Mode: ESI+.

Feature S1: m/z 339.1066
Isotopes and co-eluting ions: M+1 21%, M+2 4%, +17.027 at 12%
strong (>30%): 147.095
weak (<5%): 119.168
Reads as siloxane background ion. A better scan would help confirm this. Estimated probability 0.93. Retention time: 1102 s. Collision energy 35.

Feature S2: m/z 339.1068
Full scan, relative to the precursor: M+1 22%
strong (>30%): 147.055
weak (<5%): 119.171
Reads as siloxane background ion. A better scan would help confirm this. Estimated probability 0.93. Retention time: 1104 s. Collision energy 35.

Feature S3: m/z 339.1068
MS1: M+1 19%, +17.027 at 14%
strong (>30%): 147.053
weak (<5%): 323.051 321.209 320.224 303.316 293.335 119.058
Reads as siloxane background ion. A better scan would help confirm this. Estimated probability 0.93. Retention time: 1106 s. Collision energy 35.

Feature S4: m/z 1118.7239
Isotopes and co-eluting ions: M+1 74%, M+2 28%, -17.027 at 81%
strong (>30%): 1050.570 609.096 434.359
Ion formula probably C60H96N9O11+. Another ion of the same compound would help confirm this. Some main peaks are unassigned, so the spectrum may be mixed. Retention time: 1106 s. Collision energy 35.

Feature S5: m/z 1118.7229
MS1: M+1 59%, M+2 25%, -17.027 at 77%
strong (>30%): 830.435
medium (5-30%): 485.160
[M+NH4]+ of C60H92N8O11; a weak lead is Aureobasidin A, CCC(C)C1NC(=O)C2CCCN2C(=O)C(Cc2ccccc2)N(C)C(=O)C(Cc2ccccc2)NC(=O)C(C(C)C)N(C)C(=O)C(C(C)CC)OC(=O)C(C(C)(C)O)N(C)C(=O)C(CC(C)C)NC(=O)C(C(C)C)N(C)C1=O or something close to it. Another ion of the same compound would help confirm this. Estimated probability 0.51. Retention time: 1119 s. Collision energy 35.

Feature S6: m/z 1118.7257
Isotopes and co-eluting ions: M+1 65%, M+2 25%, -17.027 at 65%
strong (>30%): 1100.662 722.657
Ion formula probably C60H96N9O11+. Another ion of the same compound would help confirm this. Some main peaks are unassigned, so the spectrum may be mixed. Retention time: 1159 s. Collision energy 35.

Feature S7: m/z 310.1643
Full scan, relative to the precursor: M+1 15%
strong (>30%): 251.127 [C14H19O4+ loss of C2H5NO]
weak (<5%): 282.059
Tentatively Sinapine, COc1cc(C=CC(=O)OCC[N+](C)(C)C)cc(OC)c1O (C16H24NO5, [M]+). A better scan would help confirm this. Estimated probability 0.59. Retention time: 1160 s. Collision energy 35.
Possible structures for C16H24NO5 [M]+ (probability): Sinapine, COc1cc(C=CC(=O)OCC[N+](C)(C)C)cc(OC)c1O, p=0.59; COc1cc(C=CC(=O)OCC[N+](C)(C)C)c(OC)cc1O, p=0.11; something else, p=0.30

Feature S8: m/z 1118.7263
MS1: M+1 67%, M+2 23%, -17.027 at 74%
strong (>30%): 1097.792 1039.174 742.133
Ion formula probably C60H96N9O11+. Another ion of the same compound would help confirm this. Some main peaks are unassigned, so the spectrum may be mixed. Retention time: 1161 s. Collision energy 35.

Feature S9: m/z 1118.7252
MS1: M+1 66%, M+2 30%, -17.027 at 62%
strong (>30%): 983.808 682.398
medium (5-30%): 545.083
Ion formula probably C60H96N9O11+. Another ion of the same compound would help confirm this. Some main peaks are unassigned, so the spectrum may be mixed. Retention time: 1165 s. Collision energy 35.

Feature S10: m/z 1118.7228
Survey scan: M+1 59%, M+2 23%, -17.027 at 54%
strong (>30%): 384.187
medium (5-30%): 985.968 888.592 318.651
[M+NH4]+ of C60H92N8O11; a weak lead is Aureobasidin A, CCC(C)C1NC(=O)C2CCCN2C(=O)C(Cc2ccccc2)N(C)C(=O)C(Cc2ccccc2)NC(=O)C(C(C)C)N(C)C(=O)C(C(C)CC)OC(=O)C(C(C)(C)O)N(C)C(=O)C(CC(C)C)NC(=O)C(C(C)C)N(C)C1=O or something close to it. Another ion of the same compound would help confirm this. Estimated probability 0.50. Retention time: 1170 s. Collision energy 35.

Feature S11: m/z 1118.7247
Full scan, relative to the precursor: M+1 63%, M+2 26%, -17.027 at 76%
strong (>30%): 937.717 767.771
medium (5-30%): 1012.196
Ion formula probably C60H96N9O11+. Another ion of the same compound would help confirm this. Some main peaks are unassigned, so the spectrum may be mixed. Retention time: 1179 s. Collision energy 35.

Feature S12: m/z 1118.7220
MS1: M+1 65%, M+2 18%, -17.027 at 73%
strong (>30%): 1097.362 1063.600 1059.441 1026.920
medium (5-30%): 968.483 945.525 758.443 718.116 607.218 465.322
Ion formula probably C60H96N9O11+. Another ion of the same compound would help confirm this. Some main peaks are unassigned, so the spectrum may be mixed. Retention time: 1181 s. Collision energy 35.

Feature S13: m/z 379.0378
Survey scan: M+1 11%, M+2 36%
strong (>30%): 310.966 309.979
Reads as inorganic or metal-containing ion. A better scan would help confirm this. Estimated probability 0.78. Retention time: 1185 s. Collision energy 35.

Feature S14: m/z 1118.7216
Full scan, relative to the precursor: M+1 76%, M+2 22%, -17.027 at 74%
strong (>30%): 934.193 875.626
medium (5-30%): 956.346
Ion formula probably C60H96N9O11+. Another ion of the same compound would help confirm this. Estimated probability 0.73. Retention time: 1187 s. Collision energy 35.

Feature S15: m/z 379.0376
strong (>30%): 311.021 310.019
Reads as inorganic or metal-containing ion. A better scan would help confirm this. Estimated probability 0.78. Retention time: 1187 s. Collision energy 35.

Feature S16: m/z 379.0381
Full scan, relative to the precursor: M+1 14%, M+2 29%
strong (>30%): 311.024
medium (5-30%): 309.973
Reads as inorganic or metal-containing ion. A better scan would help confirm this. Estimated probability 0.78. Retention time: 1189 s. Collision energy 35.

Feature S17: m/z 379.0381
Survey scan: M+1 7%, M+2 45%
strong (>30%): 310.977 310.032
Reads as inorganic or metal-containing ion. A better scan would help confirm this. Estimated probability 0.78. Retention time: 1191 s. Collision energy 35.

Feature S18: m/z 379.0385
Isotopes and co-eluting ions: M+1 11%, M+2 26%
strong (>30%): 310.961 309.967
Reads as inorganic or metal-containing ion. A better scan would help confirm this. Estimated probability 0.78. Retention time: 1194 s. Collision energy 35.

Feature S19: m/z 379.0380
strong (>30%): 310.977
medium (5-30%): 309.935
Reads as inorganic or metal-containing ion. A better scan would help confirm this. Estimated probability 0.78. Retention time: 1195 s. Collision energy 35.

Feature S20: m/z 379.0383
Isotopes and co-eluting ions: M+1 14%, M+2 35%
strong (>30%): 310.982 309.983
Reads as inorganic or metal-containing ion. A better scan would help confirm this. Estimated probability 0.78. Retention time: 1197 s. Collision energy 35.

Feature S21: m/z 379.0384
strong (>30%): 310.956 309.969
Reads as inorganic or metal-containing ion. A better scan would help confirm this. Estimated probability 0.78. Retention time: 1200 s. Collision energy 35.

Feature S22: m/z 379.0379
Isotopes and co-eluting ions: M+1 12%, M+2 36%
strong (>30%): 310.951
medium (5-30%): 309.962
Reads as inorganic or metal-containing ion. A better scan would help confirm this. Estimated probability 0.78. Retention time: 1202 s. Collision energy 35.

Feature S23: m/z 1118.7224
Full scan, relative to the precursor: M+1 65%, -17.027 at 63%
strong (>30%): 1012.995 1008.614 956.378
Ion formula probably C60H96N9O11+. Another ion of the same compound would help confirm this. Some main peaks are unassigned, so the spectrum may be mixed. Retention time: 1203 s. Collision energy 35.

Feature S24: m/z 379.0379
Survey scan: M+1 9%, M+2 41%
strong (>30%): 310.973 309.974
Reads as inorganic or metal-containing ion. A better scan would help confirm this. Estimated probability 0.78. Retention time: 1203 s. Collision energy 35.

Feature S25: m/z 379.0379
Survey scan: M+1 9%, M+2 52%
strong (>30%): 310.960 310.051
Reads as inorganic or metal-containing ion. A better scan would help confirm this. Estimated probability 0.78. Retention time: 1205 s. Collision energy 35.

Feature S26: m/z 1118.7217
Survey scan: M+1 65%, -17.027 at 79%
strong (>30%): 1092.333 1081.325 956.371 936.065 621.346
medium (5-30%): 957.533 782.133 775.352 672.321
Ion formula probably C60H96N9O11+. Another ion of the same compound would help confirm this. Some main peaks are unassigned, so the spectrum may be mixed. Retention time: 1208 s. Collision energy 35.

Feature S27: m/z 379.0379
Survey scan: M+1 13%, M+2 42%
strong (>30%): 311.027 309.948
Reads as inorganic or metal-containing ion. A better scan would help confirm this. Estimated probability 0.78. Retention time: 1208 s. Collision energy 35.

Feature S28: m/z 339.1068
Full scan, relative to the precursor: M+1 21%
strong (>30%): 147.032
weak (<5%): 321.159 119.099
Reads as siloxane background ion. A better scan would help confirm this. Estimated probability 0.93. Retention time: 1210 s. Collision energy 35.

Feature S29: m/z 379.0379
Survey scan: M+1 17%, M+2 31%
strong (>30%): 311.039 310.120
Reads as inorganic or metal-containing ion. A better scan would help confirm this. Estimated probability 0.78. Retention time: 1210 s. Collision energy 35.

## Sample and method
Source given for the study: Brassica oleracea var. capitata
MS platform: LTQ-FT (Thermo Fisher Scientific)
Run details: organism: Brassica oleracea var. capitata; tissue: leaf; cultivar: YR Tenkuu
Project: Comparison of leaf metabolites among cabbage varieties
